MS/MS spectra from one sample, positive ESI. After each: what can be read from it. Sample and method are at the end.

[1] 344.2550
72.0807 480 C4H10N+
84.0802 61 C5H10N+
86.0964 999 C5H12N+
87.1000 78
185.1648 649 C10H21N2O+
186.1674 78
213.1600 700 C11H21N2O2+
214.1638 81
231.1719 107
344.2525 77 C17H34N3O4+ precursor
Annotation: Tentatively Val-Leu-Ile, CCC(C)C(NC(=O)C(CC(C)C)NC(=O)C(N)C(C)C)C(=O)O or a related isomer (C17H33N3O4, [M+H]+). Likely class: Polypeptides. Eluted at 5.0 min.
Structure candidates for C17H33N3O4 [M+H]+, most likely first: 0.06 Val-Ile-Ile, CCC(C)C(NC(=O)C(NC(=O)C(N)C(C)C)C(C)CC)C(=O)O; 0.04 Val-Ile-Leu, CCC(C)C(NC(=O)C(N)C(C)C)C(=O)NC(CC(C)C)C(=O)O; 0.03 Val-Leu-Ile, CCC(C)C(NC(=O)C(CC(C)C)NC(=O)C(N)C(C)C)C(=O)O; 0.87 not listed

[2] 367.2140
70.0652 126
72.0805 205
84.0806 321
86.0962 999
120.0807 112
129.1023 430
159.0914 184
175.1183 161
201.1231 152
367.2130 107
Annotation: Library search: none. No formula scored well. Fragments with one fitting formula: 159.0914 C10H11N2+, 129.1023 C6H13N2O+, 120.0807 C8H10N+, 86.0962 C5H12N+, 84.0806 C5H10N+, 72.0805 C4H10N+, 70.0652 C4H8N+. Commonly read as 159.0914 (tryptophan immonium), 86.0962 (leucine or isoleucine immonium), 84.0806 (lysine or pipecolate immonium), though other structures fit. Eluted at 4.7 min.

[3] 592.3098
120.0808 999 C8H10N+
121.0841 73
158.0921 124 C6H12N3O2+
165.1022 329 C9H13N2O+
186.0885 97
259.1080 63 C14H15N2O3+
276.1345 175 C14H18N3O3+
317.1813 105 C13H25N4O5+
461.2134 130 C21H29N6O6+
592.3079 585 C27H42N7O8+ precursor
Annotation: Tentatively CC(C)CC(NC(=O)C(C)NC(=O)C(CC(N)=O)NC(=O)C(CCC(N)=O)NC(=O)C(N)Cc1ccccc1)C(=O)O or a related isomer (C27H41N7O8, [M+H]+). Eluted at 4.4 min.
Structure candidates for C27H41N7O8 [M+H]+, most likely first: 0.21 CC(C)CC(NC(=O)C(C)NC(=O)C(CC(N)=O)NC(=O)C(CCC(N)=O)NC(=O)C(N)Cc1ccccc1)C(=O)O; 0.79 not listed

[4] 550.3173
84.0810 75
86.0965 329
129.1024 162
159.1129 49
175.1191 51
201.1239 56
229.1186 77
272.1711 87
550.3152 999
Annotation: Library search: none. No formula scored well. Fragments with one fitting formula: 159.1129 C7H15N2O2+, 129.1024 C6H13N2O+, 86.0965 C5H12N+, 84.0810 C5H10N+. Commonly read as 86.0965 (leucine or isoleucine immonium), 84.0810 (lysine or pipecolate immonium), though other structures fit. Eluted at 4.7 min.

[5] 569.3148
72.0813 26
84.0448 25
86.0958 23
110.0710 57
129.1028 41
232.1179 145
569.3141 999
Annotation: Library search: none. No formula scored well. Fragments with one fitting formula: 129.1028 C6H13N2O+, 110.0710 C5H8N3+, 84.0448 C4H6NO+, 72.0813 C4H10N+. Commonly read as 110.0710 (histidine immonium), 84.0448 (glutamate or glutamine fragment), though other structures fit. Eluted at 5.0 min.

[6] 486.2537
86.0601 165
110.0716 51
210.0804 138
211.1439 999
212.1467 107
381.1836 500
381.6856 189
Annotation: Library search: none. Candidate ion formulas, none certain: C25H36N5O3S+ (87% of fragment height). Fragments with one fitting formula: 110.0716 C5H8N3+, 86.0601 C4H8NO+. Eluted at 4.0 min.

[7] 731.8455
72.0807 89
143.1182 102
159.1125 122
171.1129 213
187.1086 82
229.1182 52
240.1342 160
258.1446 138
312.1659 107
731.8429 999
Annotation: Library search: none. No formula scored well. Fragments with one fitting formula: 171.1129 C8H15N2O2+, 159.1125 C7H15N2O2+, 143.1182 C7H15N2O+, 72.0807 C4H10N+. Eluted at 4.8 min.

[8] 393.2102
70.0651 48 C4H8N+
84.0799 27 C5H10N+
86.0970 37 C5H12N+
120.0826 34 C5H11FNO+
393.2097 999 C20H27F2N4O2+ precursor
Annotation: Best ion formula, uncertain: C20H27F2N4O2+. Eluted at 3.9 min.

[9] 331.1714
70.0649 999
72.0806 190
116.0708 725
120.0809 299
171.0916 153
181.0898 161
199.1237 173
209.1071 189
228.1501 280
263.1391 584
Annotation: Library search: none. No formula scored well. Fragments with one fitting formula: 120.0809 C8H10N+, 116.0708 C5H10NO2+, 72.0806 C4H10N+, 70.0649 C4H8N+. Commonly read as 120.0809 (phenylalanine immonium), 70.0649 (proline immonium), though other structures fit. Eluted at 5.0 min.

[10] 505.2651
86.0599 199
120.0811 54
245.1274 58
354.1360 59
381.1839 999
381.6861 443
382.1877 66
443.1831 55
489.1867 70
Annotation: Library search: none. No formula scored well. Fragments with one fitting formula: 120.0811 C8H10N+, 86.0599 C4H8NO+. Eluted at 4.0 min.

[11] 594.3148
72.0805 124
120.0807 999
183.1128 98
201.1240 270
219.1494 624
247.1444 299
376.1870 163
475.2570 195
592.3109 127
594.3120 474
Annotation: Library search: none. No formula scored well. Fragments with one fitting formula: 120.0807 C8H10N+, 72.0805 C4H10N+. Commonly read as 120.0807 (phenylalanine immonium), though other structures fit. Eluted at 4.2 min.

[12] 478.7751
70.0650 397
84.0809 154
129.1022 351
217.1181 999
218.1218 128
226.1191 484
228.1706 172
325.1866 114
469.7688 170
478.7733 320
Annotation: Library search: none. No formula scored well. Fragments with one fitting formula: 129.1022 C6H13N2O+, 84.0809 C5H10N+, 70.0650 C4H8N+. Commonly read as 84.0809 (lysine or pipecolate immonium), 70.0650 (proline immonium), though other structures fit. Eluted at 3.8 min.

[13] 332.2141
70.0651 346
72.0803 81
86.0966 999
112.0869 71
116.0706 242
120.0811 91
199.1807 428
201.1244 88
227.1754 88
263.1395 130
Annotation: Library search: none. No formula scored well. Fragments with one fitting formula: 120.0811 C8H10N+, 116.0706 C5H10NO2+, 112.0869 C5H10N3+, 86.0966 C5H12N+, 72.0803 C4H10N+, 70.0651 C4H8N+. Commonly read as 86.0966 (leucine or isoleucine immonium), 70.0651 (proline immonium), though other structures fit. Eluted at 4.6 min.

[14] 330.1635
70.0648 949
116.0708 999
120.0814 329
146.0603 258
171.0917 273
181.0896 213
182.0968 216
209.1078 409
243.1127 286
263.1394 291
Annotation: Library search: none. No formula scored well. Fragments with one fitting formula: 171.0917 C11H11N2+, 120.0814 C8H10N+, 116.0708 C5H10NO2+, 70.0648 C4H8N+. Commonly read as 120.0814 (phenylalanine immonium), 70.0648 (proline immonium), though other structures fit. Eluted at 4.8 min.

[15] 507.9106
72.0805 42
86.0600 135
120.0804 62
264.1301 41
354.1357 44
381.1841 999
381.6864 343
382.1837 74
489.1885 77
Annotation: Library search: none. No formula scored well. Fragments with one fitting formula: 120.0804 C8H10N+, 86.0600 C4H8NO+. Eluted at 3.9 min.

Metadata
Organism: Burkholderia cenocepacia
Instrument: impact II
Preparation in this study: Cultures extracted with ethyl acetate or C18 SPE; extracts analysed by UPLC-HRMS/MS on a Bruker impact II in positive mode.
Run details: method: positive mode, impact II; genotype: wild type; strain: K56-2; medium: synthetic CF sputum medium (SCFM2)
Project: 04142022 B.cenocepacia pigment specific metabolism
